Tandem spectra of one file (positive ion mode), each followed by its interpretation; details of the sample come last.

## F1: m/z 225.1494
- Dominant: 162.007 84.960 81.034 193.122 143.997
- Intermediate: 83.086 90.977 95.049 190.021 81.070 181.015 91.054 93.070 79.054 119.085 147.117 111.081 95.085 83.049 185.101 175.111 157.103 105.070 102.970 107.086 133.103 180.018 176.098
C13H21O3+; most likely C13H20O3 as [M+H]+. No structure assigned. tR 225 s.

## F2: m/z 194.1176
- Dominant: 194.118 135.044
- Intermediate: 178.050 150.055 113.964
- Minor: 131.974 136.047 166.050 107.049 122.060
C11H16NO2+; most likely C11H15NO2 as [M+H]+. No structure assigned. tR 235 s.
Peak formulas, by exact mass: 107.049 C7H7O+ (loss of C4H9NO); 122.060 C7H8NO+ (loss of C4H8O); 135.044 C8H7O2+ (loss of C3H9N); 150.055 C8H8NO2+ (loss of C3H8); 194.118 precursor

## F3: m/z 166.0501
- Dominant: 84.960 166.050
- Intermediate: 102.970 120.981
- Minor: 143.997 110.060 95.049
Probably not a sample metabolite as such: calcium adduct ion, CaC2H12N3O3+. tR 243 s.

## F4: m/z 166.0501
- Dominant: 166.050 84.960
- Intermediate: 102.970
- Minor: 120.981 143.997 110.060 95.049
Probably not a sample metabolite as such: calcium adduct ion, CaC2H12N3O3+. tR 225 s.

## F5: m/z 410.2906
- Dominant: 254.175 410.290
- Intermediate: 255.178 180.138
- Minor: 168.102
Tentative composition C23H40NO5+. A better scan would help confirm this. tR 232 s.
Peak formulas, by exact mass: 168.102 C9H14NO2+; 180.138 C11H18NO+; 254.175 C14H24NO3+; 410.290 precursor

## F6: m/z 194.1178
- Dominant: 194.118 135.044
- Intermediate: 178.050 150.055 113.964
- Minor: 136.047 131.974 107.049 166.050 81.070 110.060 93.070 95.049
C11H16NO2+; most likely C11H15NO2 as [M+H]+. No structure assigned. tR 241 s.
Peak formulas, by exact mass: 81.070 C6H9+; 93.070 C7H9+; 95.049 C6H7O+ (loss of C5H9NO); 107.049 C7H7O+ (loss of C4H9NO); 110.060 C6H8NO+ (loss of C5H8O); 135.044 C8H7O2+ (loss of C3H9N); 150.055 C8H8NO2+ (loss of C3H8); 194.118 precursor

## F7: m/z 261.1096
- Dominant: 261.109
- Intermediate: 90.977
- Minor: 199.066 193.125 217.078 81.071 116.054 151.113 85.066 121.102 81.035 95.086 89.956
Tentative composition C13H18NaO4+. Another ion of the same compound would help confirm this. tR 219 s.

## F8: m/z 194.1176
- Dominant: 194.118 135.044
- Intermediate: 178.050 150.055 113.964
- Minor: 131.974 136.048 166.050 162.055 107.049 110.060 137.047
C11H16NO2+; most likely C11H15NO2 as [M+H]+. No structure assigned. tR 221 s.
Peak formulas, by exact mass: 107.049 C7H7O+ (loss of C4H9NO); 110.060 C6H8NO+ (loss of C5H8O); 135.044 C8H7O2+ (loss of C3H9N); 150.055 C8H8NO2+ (loss of C3H8); 194.118 precursor

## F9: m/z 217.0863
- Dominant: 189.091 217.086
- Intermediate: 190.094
Tentative composition C13H13O3+. tR 237 s.
Peak formulas, by exact mass: 189.091 C12H13O2+ (loss of CO); 217.086 precursor

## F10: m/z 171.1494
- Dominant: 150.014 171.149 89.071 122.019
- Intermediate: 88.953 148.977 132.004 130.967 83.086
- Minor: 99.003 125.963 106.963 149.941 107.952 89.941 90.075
Tentative composition C9H19N2O+. This spectrum alone may not be enough to confirm it. Much of the strong signal is not assigned to this ion. tR 242 s.

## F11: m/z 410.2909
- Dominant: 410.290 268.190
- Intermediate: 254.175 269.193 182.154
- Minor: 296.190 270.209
Tentative composition C23H40NO5+. A better scan would help confirm this. tR 244 s.
Peak formulas, by exact mass: 182.154 C11H20NO+; 254.175 C14H24NO3+; 268.190 C15H26NO3+; 410.290 precursor

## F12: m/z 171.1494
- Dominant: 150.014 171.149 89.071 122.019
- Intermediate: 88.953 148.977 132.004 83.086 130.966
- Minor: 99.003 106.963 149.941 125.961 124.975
Tentative composition C9H19N2O+. This spectrum alone may not be enough to confirm it. Much of the strong signal is not assigned to this ion. tR 236 s.

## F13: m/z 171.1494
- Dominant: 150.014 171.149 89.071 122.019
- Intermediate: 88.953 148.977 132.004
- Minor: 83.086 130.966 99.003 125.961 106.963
Tentative composition C9H19N2O+. This spectrum alone may not be enough to confirm it. Much of the strong signal is not assigned to this ion. tR 222 s.

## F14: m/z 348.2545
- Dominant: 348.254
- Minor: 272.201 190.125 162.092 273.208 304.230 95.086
Tentative composition C21H34NO3+. A better scan would help confirm this. tR 238 s.
Peak formulas, by exact mass: 95.086 C7H11+; 272.201 C18H26NO+ (loss of C3H8O2); 273.208 C18H27NO+•; 348.254 precursor

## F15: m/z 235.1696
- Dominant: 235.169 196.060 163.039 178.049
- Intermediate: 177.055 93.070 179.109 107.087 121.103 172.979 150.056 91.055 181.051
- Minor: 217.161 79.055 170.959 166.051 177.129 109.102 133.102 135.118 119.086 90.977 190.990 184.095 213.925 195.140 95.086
Tentative composition C15H23O2+. Much of the strong signal is not assigned to this ion. tR 246 s.

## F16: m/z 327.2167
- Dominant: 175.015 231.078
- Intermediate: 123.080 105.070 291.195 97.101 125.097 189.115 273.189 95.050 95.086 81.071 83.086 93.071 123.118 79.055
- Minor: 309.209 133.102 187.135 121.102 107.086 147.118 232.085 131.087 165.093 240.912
C18H31O5+; most likely C18H30O5 as [M+H]+. No structure assigned. tR 229 s.

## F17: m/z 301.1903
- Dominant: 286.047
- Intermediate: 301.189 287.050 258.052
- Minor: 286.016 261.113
Tentative composition C18H25N2O2+. A better scan would help confirm this. tR 222 s.

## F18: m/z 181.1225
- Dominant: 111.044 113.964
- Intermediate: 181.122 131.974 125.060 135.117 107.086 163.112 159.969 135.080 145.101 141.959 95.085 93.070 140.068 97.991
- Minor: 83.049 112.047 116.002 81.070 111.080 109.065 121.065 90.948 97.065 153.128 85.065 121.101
C11H17O2+; most likely C11H16O2 as [M+H]+. No structure assigned. tR 239 s.
Peak formulas, by exact mass: 81.070 C6H9+; 83.049 C5H7O+ (loss of C6H10O); 85.065 C5H9O+ (loss of C6H8O); 93.070 C7H9+ (loss of C4H8O2); 95.085 C7H11+ (loss of C4H6O2); 97.065 C6H9O+ (loss of C5H8O); 107.086 C8H11+ (loss of C3H6O2); 109.065 C7H9O+ (loss of C4H8O); 111.044 C6H7O2+ (loss of C5H10); 111.080 C7H11O+ (loss of C4H6O); 121.065 C8H9O+ (loss of C3H8O); 121.101 C9H13+ (loss of C2H4O2); 125.060 C7H9O2+ (loss of C4H8); 135.080 C9H11O+ (loss of C2H6O); 135.117 C10H15+ (loss of CH2O2); 145.101 C11H13+ (loss of 2 H2O); 153.128 C10H17O+ (loss of CO); 163.112 C11H15O+ (loss of H2O); 181.122 precursor

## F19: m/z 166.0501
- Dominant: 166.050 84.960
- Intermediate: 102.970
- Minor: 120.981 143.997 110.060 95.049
Probably not a sample metabolite as such: calcium adduct ion, CaC2H12N3O3+. tR 237 s.

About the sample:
Species: Zea mays with Bacillus subtilis
Mass spectrometer: Q-Exactive
Preparation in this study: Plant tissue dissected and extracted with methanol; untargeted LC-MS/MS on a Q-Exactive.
Treatment: Bacillus subtilis inoculation
Material: corn plant tissue
Extract: methanol
Project: Corn-Bacillus Interaction V
Repository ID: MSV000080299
